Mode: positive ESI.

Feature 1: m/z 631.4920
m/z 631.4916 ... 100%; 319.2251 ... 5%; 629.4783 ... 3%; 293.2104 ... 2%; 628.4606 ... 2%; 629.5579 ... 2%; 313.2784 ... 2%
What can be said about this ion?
The ion is C37H68NaO6+. A better scan would help confirm this. Elutes at 11.0 min.

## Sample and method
Source given for the study: food metagenome
Acquired on: maXis
Sample: method: C18 RP-UHPLC, positive ESI, maXis Impact; material: ground meat; strain: Kroger brand; extract: ethanol-water (19:1)
Project: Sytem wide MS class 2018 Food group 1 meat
